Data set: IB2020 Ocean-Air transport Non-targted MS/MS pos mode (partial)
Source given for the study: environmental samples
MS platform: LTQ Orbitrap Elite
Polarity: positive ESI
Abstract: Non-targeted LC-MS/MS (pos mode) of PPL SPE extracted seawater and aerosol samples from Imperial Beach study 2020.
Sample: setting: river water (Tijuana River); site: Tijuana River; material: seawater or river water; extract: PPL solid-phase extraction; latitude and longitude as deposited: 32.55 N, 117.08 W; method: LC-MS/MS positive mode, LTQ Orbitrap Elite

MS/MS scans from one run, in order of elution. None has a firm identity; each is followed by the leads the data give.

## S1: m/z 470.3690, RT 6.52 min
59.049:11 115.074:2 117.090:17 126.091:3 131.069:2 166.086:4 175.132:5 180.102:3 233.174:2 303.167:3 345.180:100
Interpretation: The ion is C23H52NO8+. This scan alone may not settle the call.

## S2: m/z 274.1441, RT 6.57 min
84.080:1 86.096:6[C5H12N+] 112.075:4[C6H10NO+] 123.044:4[C7H7O2+] 147.043:1 151.099:1 152.107:5[C9H14NO+] 161.059:2[C10H9O2+] 171.044:1 189.054:48[C11H9O3+] 190.057:5 203.070:2 256.263:1 274.143:100[precursor]
Interpretation: Tentatively O=C(C=CC=Cc1ccc(O)c(O)c1)N1CCCCC1 (C16H19NO3, [M+H]+).
Chance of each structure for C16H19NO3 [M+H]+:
  O=C(C=CC=Cc1ccc(O)c(O)c1)N1CCCCC1, p=66%
  something else, p=34%

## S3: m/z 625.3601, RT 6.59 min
107.843:10 152.023:11 166.854:10 181.028:12 283.895:11 343.163:71[C19H23N2O4+] 344.172:85[C19H24N2O4+•] 357.179:17[C20H25N2O4+] 358.188:11[C20H26N2O4+•] 359.196:28[C20H27N2O4+] 399.190:12[C22H27N2O5+] 413.206:25[C23H29N2O5+] 468.249:42[C28H36O6+•] 482.261:29[C27H36N3O5+] 484.279:50[C27H38N3O5+] 485.132:11 500.229:65 500.272:100[C27H38N3O6+]
Interpretation: Best ion formula, uncertain: C34H49N4O7+. This scan alone may not settle the call.

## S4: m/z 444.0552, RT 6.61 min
100.039:6[C4H6NO2+] 128.053:46[C6H10NS+] 146.063:9[C6H12NOS+] 174.058:100[C7H12NO2S+] 211.966:25[C9H4Cl2NO+] 253.977:14 271.003:16[C11H9Cl2N2O2+] 295.003:2 312.029:16[C13H12Cl2N3O2+] 398.049:11
Interpretation: Likely Cc1onc(-c2c(Cl)cccc2Cl)c1C(=O)NCC1NC(C(=O)O)C(C)(C)S1 (C18H19Cl2N3O4S, [M+H]+). Class: Carboxylic acids and derivatives.
Chance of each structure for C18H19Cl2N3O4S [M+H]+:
  Cc1onc(-c2c(Cl)cccc2Cl)c1C(=O)NCC1NC(C(=O)O)C(C)(C)S1, p=74%
  something else, p=26%

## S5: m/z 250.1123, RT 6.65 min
69.069:3 182.049:100[C6H8N5S+] 183.053:5 194.049:13[C7H8N5S+] 203.143:2 250.111:80[precursor]
Interpretation: Tentatively N-(3-methylbut-2-enyl)-2-methylsulfanyl-7H-purin-6-amine, CSc1nc(NCC=C(C)C)c2[nH]cnc2n1 (C11H15N5S, [M+H]+).
Chance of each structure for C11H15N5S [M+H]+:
  N-(3-methylbut-2-enyl)-2-methylsulfanyl-7H-purin-6-amine, CSc1nc(NCC=C(C)C)c2[nH]cnc2n1, p=62%
  something else, p=38%

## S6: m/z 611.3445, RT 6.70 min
108.080:3 150.091:19[C9H12NO+] 168.101:100[C9H14NO2+] 233.164:3 275.174:49[C16H23N2O2+] 293.185:73[C16H25N2O3+] 368.232:6[C22H30N3O2+] 493.314:3
Interpretation: C33H47N4O7+; most likely C33H46N4O7 as [M+H]+. No structure assigned. This scan alone may not settle the call.

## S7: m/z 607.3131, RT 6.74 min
166.085:7[C9H12NO2+] 194.116:4 246.839:3 301.153:11[C17H21N2O3+] 303.132:6[C16H19N2O4+] 303.167:2 307.127:7[C15H19N2O5+] 315.168:8[C18H23N2O3+] 343.164:11[C19H23N2O4+] 357.179:42[C20H25N2O4+] 358.187:100[C20H26N2O4+•] 401.126:3 464.212:5 482.208:6 482.268:68[C32H36NO3+] 483.272:12 535.305:26 542.483:2
Interpretation: Best ion formula, uncertain: C33H43N4O7+. Class: Tetrapyrroles and derivatives. This scan alone may not settle the call.

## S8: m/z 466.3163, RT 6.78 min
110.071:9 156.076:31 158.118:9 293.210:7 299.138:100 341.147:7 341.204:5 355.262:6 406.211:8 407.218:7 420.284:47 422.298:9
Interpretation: Best ion formula, uncertain: C26H44NO6+. This scan alone may not settle the call.
